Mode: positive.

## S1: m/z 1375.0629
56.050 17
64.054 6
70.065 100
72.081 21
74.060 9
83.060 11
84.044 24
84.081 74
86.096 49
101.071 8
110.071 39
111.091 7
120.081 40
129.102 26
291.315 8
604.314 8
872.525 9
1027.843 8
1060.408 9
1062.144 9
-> Low-mass fragments fit 111.091 C6H11N2+, 110.071 C5H8N3+, 101.071 C4H9N2O+, 86.096 C5H12N+, 84.081 C5H10N+, 84.044 C4H6NO+, 83.060 C4H7N2+, 74.060 C3H8NO+, 72.081 C4H10N+, 70.065 C4H8N+, 56.050 C3H6N+. No confident formula. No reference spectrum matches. RT 5.1 min.

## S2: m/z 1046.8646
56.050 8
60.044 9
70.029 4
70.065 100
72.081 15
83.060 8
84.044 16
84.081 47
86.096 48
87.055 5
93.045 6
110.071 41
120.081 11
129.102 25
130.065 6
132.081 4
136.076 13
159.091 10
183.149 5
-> Low-mass fragments fit 159.091 C10H11N2+, 136.076 C8H10NO+, 130.065 C9H8N+, 110.071 C5H8N3+, 93.045 C5H5N2+, 86.096 C5H12N+, 84.081 C5H10N+, 84.044 C4H6NO+, 83.060 C4H7N2+, 72.081 C4H10N+, 70.065 C4H8N+, 60.044 C2H6NO+, 56.050 C3H6N+. No confident formula. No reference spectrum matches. RT 5.1 min.

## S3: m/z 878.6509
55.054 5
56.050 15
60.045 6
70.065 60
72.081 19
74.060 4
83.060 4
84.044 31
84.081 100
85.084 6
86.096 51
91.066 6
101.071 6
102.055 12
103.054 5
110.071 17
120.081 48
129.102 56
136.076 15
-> Low-mass fragments fit 136.076 C8H10NO+, 110.071 C5H8N3+, 102.055 C4H8NO2+, 101.071 C4H9N2O+, 86.096 C5H12N+, 84.081 C5H10N+, 84.044 C4H6NO+, 72.081 C4H10N+, 70.065 C4H8N+, 60.045 C2H6NO+, 56.050 C3H6N+. No confident formula. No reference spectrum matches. RT 5.1 min.

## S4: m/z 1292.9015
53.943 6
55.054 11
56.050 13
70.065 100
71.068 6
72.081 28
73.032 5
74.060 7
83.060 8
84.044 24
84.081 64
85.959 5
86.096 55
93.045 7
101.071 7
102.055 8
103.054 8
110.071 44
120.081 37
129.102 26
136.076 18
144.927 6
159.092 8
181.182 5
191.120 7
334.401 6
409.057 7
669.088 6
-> Low-mass fragments fit 136.076 C8H10NO+, 110.071 C5H8N3+, 103.054 C8H7+, 102.055 C4H8NO2+, 101.071 C4H9N2O+, 93.045 C5H5N2+, 86.096 C5H12N+, 84.081 C5H10N+, 84.044 C4H6NO+, 83.060 C4H7N2+, 74.060 C3H8NO+, 72.081 C4H10N+, 70.065 C4H8N+, 56.050 C3H6N+, 55.054 C4H7+. No confident formula. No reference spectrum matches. RT 5.1 min.

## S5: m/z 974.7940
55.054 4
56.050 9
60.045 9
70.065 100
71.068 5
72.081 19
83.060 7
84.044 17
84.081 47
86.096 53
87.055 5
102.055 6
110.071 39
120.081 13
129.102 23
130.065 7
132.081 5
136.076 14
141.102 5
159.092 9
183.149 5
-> Low-mass fragments fit 159.092 C10H11N2+, 141.102 C7H13N2O+, 136.076 C8H10NO+, 130.065 C9H8N+, 110.071 C5H8N3+, 102.055 C4H8NO2+, 86.096 C5H12N+, 84.081 C5H10N+, 84.044 C4H6NO+, 83.060 C4H7N2+, 72.081 C4H10N+, 70.065 C4H8N+, 60.045 C2H6NO+, 56.050 C3H6N+. No confident formula. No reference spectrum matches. RT 5.1 min.

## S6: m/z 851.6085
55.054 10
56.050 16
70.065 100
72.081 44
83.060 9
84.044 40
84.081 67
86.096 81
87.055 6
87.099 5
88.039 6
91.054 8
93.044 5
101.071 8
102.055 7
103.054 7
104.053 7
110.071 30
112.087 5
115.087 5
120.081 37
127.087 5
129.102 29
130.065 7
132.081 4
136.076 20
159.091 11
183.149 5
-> Low-mass fragments fit 159.091 C10H11N2+, 136.076 C8H10NO+, 130.065 C9H8N+, 110.071 C5H8N3+, 103.054 C8H7+, 102.055 C4H8NO2+, 101.071 C4H9N2O+, 93.044 C5H5N2+, 91.054 C7H7+, 88.039 C3H6NO2+, 87.055 C3H7N2O+, 86.096 C5H12N+, 84.081 C5H10N+, 84.044 C4H6NO+, 83.060 C4H7N2+, 72.081 C4H10N+, 70.065 C4H8N+, 56.050 C3H6N+, 55.054 C4H7+. No confident formula. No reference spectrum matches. RT 5.1 min.

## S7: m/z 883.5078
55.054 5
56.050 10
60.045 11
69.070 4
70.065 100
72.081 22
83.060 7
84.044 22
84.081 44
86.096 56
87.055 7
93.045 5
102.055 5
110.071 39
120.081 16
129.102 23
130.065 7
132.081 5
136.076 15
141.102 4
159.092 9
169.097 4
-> Tentative composition C46H68N8NaO8+. Another ion of the same compound would help confirm this. RT 5.1 min.
Peak assignments: m/z 55.054 C4H7+; m/z 56.050 C3H6N+; m/z 60.045 C2H6NO+; m/z 69.070 C5H9+; m/z 70.065 C4H8N+; m/z 72.081 C4H10N+; m/z 83.060 C4H7N2+; m/z 84.044 C4H6NO+; m/z 84.081 C5H10N+; m/z 86.096 C5H12N+; m/z 87.055 C3H7N2O+; m/z 93.045 C5H5N2+; m/z 102.055 C4H8NO2+; m/z 110.071 C5H8N3+; m/z 130.065 C9H8N+; m/z 132.081 C9H10N+; m/z 136.076 C8H10NO+; m/z 141.102 C7H13N2O+; m/z 159.092 C10H11N2+; m/z 169.097 C8H13N2O2+

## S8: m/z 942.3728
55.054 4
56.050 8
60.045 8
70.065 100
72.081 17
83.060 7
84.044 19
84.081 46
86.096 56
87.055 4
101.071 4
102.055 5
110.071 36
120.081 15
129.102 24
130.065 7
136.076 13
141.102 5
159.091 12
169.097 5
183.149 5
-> Low-mass fragments fit 159.091 C10H11N2+, 136.076 C8H10NO+, 130.065 C9H8N+, 110.071 C5H8N3+, 86.096 C5H12N+, 84.081 C5H10N+, 84.044 C4H6NO+, 83.060 C4H7N2+, 72.081 C4H10N+, 70.065 C4H8N+, 60.045 C2H6NO+, 56.050 C3H6N+. No confident formula. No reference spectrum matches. RT 5.1 min.

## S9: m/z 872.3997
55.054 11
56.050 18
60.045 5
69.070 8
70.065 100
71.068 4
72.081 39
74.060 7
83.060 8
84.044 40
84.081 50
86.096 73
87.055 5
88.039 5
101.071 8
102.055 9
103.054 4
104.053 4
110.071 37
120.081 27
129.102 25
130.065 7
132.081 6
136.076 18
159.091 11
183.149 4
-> Low-mass fragments fit 159.091 C10H11N2+, 136.076 C8H10NO+, 132.081 C9H10N+, 130.065 C9H8N+, 110.071 C5H8N3+, 102.055 C4H8NO2+, 101.071 C4H9N2O+, 88.039 C3H6NO2+, 87.055 C3H7N2O+, 86.096 C5H12N+, 84.081 C5H10N+, 84.044 C4H6NO+, 83.060 C4H7N2+, 74.060 C3H8NO+, 72.081 C4H10N+, 70.065 C4H8N+, 69.070 C5H9+, 56.050 C3H6N+, 55.054 C4H7+. No confident formula. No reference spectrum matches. RT 5.1 min.

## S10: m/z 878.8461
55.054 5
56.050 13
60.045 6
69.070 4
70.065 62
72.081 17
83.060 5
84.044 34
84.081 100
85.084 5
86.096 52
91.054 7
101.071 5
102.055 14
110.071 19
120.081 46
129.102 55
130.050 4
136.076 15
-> Low-mass fragments fit 136.076 C8H10NO+, 110.071 C5H8N3+, 102.055 C4H8NO2+, 91.054 C7H7+, 86.096 C5H12N+, 84.081 C5H10N+, 84.044 C4H6NO+, 83.060 C4H7N2+, 72.081 C4H10N+, 70.065 C4H8N+, 60.045 C2H6NO+, 56.050 C3H6N+, 55.054 C4H7+. No confident formula. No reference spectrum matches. RT 5.1 min.

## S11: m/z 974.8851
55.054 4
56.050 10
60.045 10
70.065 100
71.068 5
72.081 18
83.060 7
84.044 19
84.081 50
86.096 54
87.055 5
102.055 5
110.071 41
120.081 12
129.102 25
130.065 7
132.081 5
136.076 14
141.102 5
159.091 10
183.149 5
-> Low-mass fragments fit 159.091 C10H11N2+, 136.076 C8H10NO+, 130.065 C9H8N+, 110.071 C5H8N3+, 86.096 C5H12N+, 84.081 C5H10N+, 84.044 C4H6NO+, 83.060 C4H7N2+, 72.081 C4H10N+, 70.065 C4H8N+, 60.045 C2H6NO+, 56.050 C3H6N+. No confident formula. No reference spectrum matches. RT 5.1 min.

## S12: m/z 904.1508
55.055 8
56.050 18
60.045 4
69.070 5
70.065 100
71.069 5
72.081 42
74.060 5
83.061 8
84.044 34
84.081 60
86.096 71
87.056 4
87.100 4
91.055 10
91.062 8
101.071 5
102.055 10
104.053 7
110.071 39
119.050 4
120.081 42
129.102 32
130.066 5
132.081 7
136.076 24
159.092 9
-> Low-mass fragments fit 159.092 C10H11N2+, 136.076 C8H10NO+, 132.081 C9H10N+, 110.071 C5H8N3+, 102.055 C4H8NO2+, 101.071 C4H9N2O+, 91.055 C7H7+, 86.096 C5H12N+, 84.081 C5H10N+, 84.044 C4H6NO+, 83.061 C4H7N2+, 72.081 C4H10N+, 70.065 C4H8N+, 56.050 C3H6N+, 55.055 C4H7+. No confident formula. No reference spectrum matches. RT 5.1 min.

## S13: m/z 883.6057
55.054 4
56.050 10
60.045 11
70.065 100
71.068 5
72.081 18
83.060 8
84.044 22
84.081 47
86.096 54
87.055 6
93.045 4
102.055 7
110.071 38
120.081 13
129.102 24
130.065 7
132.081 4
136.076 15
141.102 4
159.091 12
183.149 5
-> Low-mass fragments fit 159.091 C10H11N2+, 136.076 C8H10NO+, 130.065 C9H8N+, 110.071 C5H8N3+, 102.055 C4H8NO2+, 87.055 C3H7N2O+, 86.096 C5H12N+, 84.081 C5H10N+, 84.044 C4H6NO+, 83.060 C4H7N2+, 72.081 C4H10N+, 70.065 C4H8N+, 60.045 C2H6NO+, 56.050 C3H6N+. No confident formula. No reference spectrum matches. RT 5.1 min.

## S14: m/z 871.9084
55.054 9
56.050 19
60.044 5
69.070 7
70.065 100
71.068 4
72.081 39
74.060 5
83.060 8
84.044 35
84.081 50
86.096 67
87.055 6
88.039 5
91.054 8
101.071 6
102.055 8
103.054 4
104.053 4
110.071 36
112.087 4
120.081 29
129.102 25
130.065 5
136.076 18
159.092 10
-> Low-mass fragments fit 159.092 C10H11N2+, 136.076 C8H10NO+, 130.065 C9H8N+, 110.071 C5H8N3+, 102.055 C4H8NO2+, 101.071 C4H9N2O+, 91.054 C7H7+, 87.055 C3H7N2O+, 86.096 C5H12N+, 84.081 C5H10N+, 84.044 C4H6NO+, 83.060 C4H7N2+, 72.081 C4H10N+, 70.065 C4H8N+, 69.070 C5H9+, 56.050 C3H6N+, 55.054 C4H7+. No confident formula. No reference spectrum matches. RT 5.1 min.

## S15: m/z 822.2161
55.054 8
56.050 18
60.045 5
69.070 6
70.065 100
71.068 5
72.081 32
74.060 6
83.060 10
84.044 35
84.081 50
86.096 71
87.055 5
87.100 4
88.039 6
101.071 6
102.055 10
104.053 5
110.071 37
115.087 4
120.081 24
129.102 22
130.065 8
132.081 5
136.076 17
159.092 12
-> Low-mass fragments fit 159.092 C10H11N2+, 136.076 C8H10NO+, 132.081 C9H10N+, 130.065 C9H8N+, 110.071 C5H8N3+, 102.055 C4H8NO2+, 101.071 C4H9N2O+, 88.039 C3H6NO2+, 87.055 C3H7N2O+, 86.096 C5H12N+, 84.081 C5H10N+, 84.044 C4H6NO+, 83.060 C4H7N2+, 74.060 C3H8NO+, 72.081 C4H10N+, 70.065 C4H8N+, 69.070 C5H9+, 56.050 C3H6N+, 55.054 C4H7+. No confident formula. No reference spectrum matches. RT 5.1 min.

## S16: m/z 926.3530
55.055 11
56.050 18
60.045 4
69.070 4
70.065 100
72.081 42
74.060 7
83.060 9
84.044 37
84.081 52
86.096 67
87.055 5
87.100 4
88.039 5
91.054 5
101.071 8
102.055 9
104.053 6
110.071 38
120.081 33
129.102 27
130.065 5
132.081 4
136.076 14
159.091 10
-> Low-mass fragments fit 159.091 C10H11N2+, 136.076 C8H10NO+, 130.065 C9H8N+, 110.071 C5H8N3+, 102.055 C4H8NO2+, 101.071 C4H9N2O+, 91.054 C7H7+, 88.039 C3H6NO2+, 86.096 C5H12N+, 84.081 C5H10N+, 84.044 C4H6NO+, 83.060 C4H7N2+, 74.060 C3H8NO+, 72.081 C4H10N+, 70.065 C4H8N+, 56.050 C3H6N+, 55.055 C4H7+. No confident formula. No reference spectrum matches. RT 5.1 min.

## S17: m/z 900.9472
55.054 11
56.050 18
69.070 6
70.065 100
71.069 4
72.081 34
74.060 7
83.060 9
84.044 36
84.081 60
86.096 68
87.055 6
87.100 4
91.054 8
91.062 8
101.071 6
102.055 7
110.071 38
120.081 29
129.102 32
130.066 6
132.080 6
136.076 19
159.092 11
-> Low-mass fragments fit 159.092 C10H11N2+, 136.076 C8H10NO+, 132.080 C9H10N+, 110.071 C5H8N3+, 102.055 C4H8NO2+, 101.071 C4H9N2O+, 91.054 C7H7+, 87.055 C3H7N2O+, 86.096 C5H12N+, 84.081 C5H10N+, 84.044 C4H6NO+, 83.060 C4H7N2+, 74.060 C3H8NO+, 72.081 C4H10N+, 70.065 C4H8N+, 69.070 C5H9+, 56.050 C3H6N+, 55.054 C4H7+. No confident formula. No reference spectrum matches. RT 5.1 min.

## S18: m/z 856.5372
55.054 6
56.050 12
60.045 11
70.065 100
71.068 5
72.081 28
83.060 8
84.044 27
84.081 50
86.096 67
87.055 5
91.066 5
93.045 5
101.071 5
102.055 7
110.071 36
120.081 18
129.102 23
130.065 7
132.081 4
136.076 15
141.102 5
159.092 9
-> Low-mass fragments fit 159.092 C10H11N2+, 136.076 C8H10NO+, 130.065 C9H8N+, 110.071 C5H8N3+, 102.055 C4H8NO2+, 87.055 C3H7N2O+, 86.096 C5H12N+, 84.081 C5H10N+, 84.044 C4H6NO+, 83.060 C4H7N2+, 72.081 C4H10N+, 70.065 C4H8N+, 60.045 C2H6NO+, 56.050 C3H6N+, 55.054 C4H7+. No confident formula. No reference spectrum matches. RT 5.1 min.

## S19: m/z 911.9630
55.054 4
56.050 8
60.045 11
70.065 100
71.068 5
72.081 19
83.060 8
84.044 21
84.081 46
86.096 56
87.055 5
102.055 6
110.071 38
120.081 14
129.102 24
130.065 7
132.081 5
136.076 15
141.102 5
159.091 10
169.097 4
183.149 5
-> Low-mass fragments fit 159.091 C10H11N2+, 136.076 C8H10NO+, 130.065 C9H8N+, 110.071 C5H8N3+, 102.055 C4H8NO2+, 87.055 C3H7N2O+, 86.096 C5H12N+, 84.081 C5H10N+, 84.044 C4H6NO+, 83.060 C4H7N2+, 72.081 C4H10N+, 70.065 C4H8N+, 60.045 C2H6NO+, 56.050 C3H6N+. No confident formula. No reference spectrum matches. RT 5.1 min.

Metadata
Organism or sample type: Mus musculus
Mass spectrometer: Q Exactive
Run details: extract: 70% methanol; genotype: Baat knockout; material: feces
Dataset: BAAT knockout mouse metabolome
Keywords: Mouse, bile acid, BAAT
